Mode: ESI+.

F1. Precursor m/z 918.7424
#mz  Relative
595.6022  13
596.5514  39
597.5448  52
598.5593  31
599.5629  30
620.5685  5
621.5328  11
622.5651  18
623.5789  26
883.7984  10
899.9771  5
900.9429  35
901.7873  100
Tentative composition C59H98NO6+. The selected precursor is its M+2 isotope peak. RT 1563 s.

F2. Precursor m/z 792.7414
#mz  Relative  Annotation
95.0850  5  C7H11+
109.1007  5  C8H13+
296.3301  9  C20H42N+
362.3777  10  C25H48N+
374.3772  58  C26H48N+
375.3611  10  C26H47O+
378.3718  8  C25H48NO+
392.3877  100  C26H50NO+
396.3821  5  C25H50NO2+
410.3980  49  C26H52NO2+
424.3776  8  C26H50NO3+
428.4092  6  C26H54NO3+
738.7104  8  C50H92NO2+
756.7198  43  C50H94NO3+
774.7297  95  C50H96NO4+
Tentatively the lipid Cer 50:2;O4 (C50H97NO5, [M+H]+). Estimated probability 0.69. RT 1567 s.

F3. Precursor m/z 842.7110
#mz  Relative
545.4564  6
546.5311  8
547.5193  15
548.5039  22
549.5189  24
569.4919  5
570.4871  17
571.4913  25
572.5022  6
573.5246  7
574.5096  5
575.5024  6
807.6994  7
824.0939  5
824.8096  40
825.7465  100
Tentative composition C53H94NO6+. The selected precursor is its M+2 isotope peak. RT 1567 s.

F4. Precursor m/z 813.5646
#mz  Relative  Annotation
534.3385  12
535.2933  100  C35H39N2O3+
Ion C53H73N4O3+, likely [M+H]+ of C53H72N4O3; structure open. A better scan would help confirm this. Estimated probability 0.77. RT 1569 s.
Ranked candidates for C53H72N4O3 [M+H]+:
33% C=CC1=C(C)C2=NC1=CC1=NC(=CC3=C(C)C4=C(O)CC(=C5NC(=C2)C(C)C5CCC(=O)OCC=C(C)CCCC(C)CCCC(C)CCCC(C)C)C4=N3)C(CC)=C1C
67% something else

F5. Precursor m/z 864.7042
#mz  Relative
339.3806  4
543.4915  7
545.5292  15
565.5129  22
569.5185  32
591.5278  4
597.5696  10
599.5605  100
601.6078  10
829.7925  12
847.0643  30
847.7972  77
Tentative composition C55H94NO6+. RT 1569 s.

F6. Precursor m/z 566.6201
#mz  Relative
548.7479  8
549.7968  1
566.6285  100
Reads as inorganic or metal-containing ion. Estimated probability 0.80. RT 1569 s.

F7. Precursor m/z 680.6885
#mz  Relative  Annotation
326.3409  15  C21H44NO+
336.3614  16  C23H46N+
354.3722  33  C23H48NO+
372.3828  7  C23H50NO2+
644.6681  6  C44H86NO+
662.6787  100  C44H88NO2+
Probably Cer 44:0;O2, C44H89NO3, as [M+H]+. Estimated probability 0.87. RT 1572 s.

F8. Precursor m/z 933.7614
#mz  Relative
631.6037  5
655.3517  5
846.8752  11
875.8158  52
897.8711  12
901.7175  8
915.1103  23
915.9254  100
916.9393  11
Tentative composition C59H101N2O6+. This ion alone may not settle the call. RT 1576 s.

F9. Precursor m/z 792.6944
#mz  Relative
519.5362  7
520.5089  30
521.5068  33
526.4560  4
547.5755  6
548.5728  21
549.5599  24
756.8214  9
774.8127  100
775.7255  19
Tentative composition C49H92NO6+. The selected precursor is its M+2 isotope peak. RT 1577 s.

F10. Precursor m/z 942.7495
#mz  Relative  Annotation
335.2375  9
621.5297  100  C38H71NO5+•
623.5490  30
647.5470  11  C40H73NO5+•
907.8240  5
925.0388  10
925.7726  54
Tentative composition C61H100NO6+. Estimated probability 0.58. RT 1579 s.

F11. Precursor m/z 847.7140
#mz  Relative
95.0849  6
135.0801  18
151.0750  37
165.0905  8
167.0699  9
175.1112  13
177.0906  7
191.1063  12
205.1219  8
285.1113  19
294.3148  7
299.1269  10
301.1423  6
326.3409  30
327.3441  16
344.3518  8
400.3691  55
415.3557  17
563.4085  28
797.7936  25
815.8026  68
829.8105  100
Ion C56H95O5+, likely [M+H]+ of C56H94O5; structure open. RT 1579 s.

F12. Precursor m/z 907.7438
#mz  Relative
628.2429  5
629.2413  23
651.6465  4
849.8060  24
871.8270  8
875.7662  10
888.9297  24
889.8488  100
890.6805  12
Tentative composition C57H99N2O6+. This ion alone may not settle the call. Much of the strong signal is not assigned to this ion. RT 1581 s.

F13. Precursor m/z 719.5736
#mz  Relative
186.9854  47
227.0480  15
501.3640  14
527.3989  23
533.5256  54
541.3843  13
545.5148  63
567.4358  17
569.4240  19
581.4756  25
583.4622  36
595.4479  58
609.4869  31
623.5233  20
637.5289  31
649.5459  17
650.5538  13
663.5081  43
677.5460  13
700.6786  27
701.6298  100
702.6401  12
Ion formula C51H75O2+; adduct and structure open. A better scan would help confirm this. RT 1583 s.

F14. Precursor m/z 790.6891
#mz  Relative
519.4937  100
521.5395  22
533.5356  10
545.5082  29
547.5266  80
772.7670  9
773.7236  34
Ion formula C49H92NO6+; adduct and structure open. A better scan would help confirm this. RT 1584 s.

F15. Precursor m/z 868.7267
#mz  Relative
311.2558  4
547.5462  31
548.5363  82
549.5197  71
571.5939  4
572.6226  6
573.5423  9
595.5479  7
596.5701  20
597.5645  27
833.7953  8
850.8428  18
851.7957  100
Tentative composition C55H96NO6+. The selected precursor is its M+2 isotope peak. Estimated probability 0.72. RT 1585 s.

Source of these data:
Source given for the study: soil microbial community
Instrument: LTQ Orbitrap Velos Pro
Time: 0 min after wet-up
Treatment: dry soil, no rewetting
Material: arid grassland soil
Method: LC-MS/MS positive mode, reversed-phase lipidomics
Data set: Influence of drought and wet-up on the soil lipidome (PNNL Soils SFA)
Keywords: soil lipidomics, drought, wet-up
